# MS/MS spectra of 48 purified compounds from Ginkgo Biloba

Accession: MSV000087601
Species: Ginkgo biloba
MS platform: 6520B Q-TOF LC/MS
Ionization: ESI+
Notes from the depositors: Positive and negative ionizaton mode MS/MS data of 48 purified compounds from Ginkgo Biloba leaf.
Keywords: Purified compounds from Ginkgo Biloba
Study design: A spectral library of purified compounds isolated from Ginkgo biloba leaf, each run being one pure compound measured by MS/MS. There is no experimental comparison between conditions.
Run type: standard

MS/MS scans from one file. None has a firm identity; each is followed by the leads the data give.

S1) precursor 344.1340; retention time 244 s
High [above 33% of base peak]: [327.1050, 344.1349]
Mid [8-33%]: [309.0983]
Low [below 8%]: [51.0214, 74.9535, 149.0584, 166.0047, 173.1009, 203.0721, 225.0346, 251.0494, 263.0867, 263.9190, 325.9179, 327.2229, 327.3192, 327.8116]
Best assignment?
Best ion formula, uncertain: C15H22NO8+.

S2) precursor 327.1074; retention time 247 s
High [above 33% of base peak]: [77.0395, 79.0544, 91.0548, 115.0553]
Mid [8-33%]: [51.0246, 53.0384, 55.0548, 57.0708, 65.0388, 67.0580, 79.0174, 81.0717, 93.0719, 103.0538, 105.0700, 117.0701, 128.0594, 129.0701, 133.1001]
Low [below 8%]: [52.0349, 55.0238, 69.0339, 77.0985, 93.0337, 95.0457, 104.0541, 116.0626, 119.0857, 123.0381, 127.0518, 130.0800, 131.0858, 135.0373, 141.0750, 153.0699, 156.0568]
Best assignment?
Best ion formula, uncertain: C15H19O8+. Estimated probability 0.51.
Annotated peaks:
  153.0699 = C12H9+
  131.0858 = C10H11+
  129.0701 = C10H9+
  119.0857 = C9H11+
  117.0701 = C9H9+
  105.0700 = C8H9+
  103.0538 = C8H7+
  91.0548 = C7H7+
  79.0544 = C6H7+
  79.0174 = C5H3O+
  77.0395 = C6H5+
  69.0339 = C4H5O+
  65.0388 = C5H5+
  57.0708 = C4H9+
  55.0548 = C4H7+
  53.0384 = C4H5+

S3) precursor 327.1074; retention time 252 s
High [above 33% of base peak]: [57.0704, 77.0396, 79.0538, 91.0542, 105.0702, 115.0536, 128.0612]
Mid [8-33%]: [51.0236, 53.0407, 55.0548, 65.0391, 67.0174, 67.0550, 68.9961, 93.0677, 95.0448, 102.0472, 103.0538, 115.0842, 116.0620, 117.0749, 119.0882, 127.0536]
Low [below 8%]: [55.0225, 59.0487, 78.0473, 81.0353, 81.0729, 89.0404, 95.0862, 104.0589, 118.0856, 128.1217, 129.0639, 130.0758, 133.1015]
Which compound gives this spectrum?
Best ion formula, uncertain: C15H19O8+. Estimated probability 0.51.
Annotated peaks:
  133.1015 = C10H13+
  128.0612 = C10H8+•
  127.0536 = C10H7+
  116.0620 = C9H8+•
  115.0536 = C9H7+
  105.0702 = C8H9+
  103.0538 = C8H7+
  95.0862 = C7H11+
  91.0542 = C7H7+
  79.0538 = C6H7+
  68.9961 = C3HO2+
  67.0550 = C5H7+
  67.0174 = C4H3O+
  65.0391 = C5H5+
  59.0487 = C3H7O+
  57.0704 = C4H9+
  55.0548 = C4H7+
  51.0236 = C4H3+
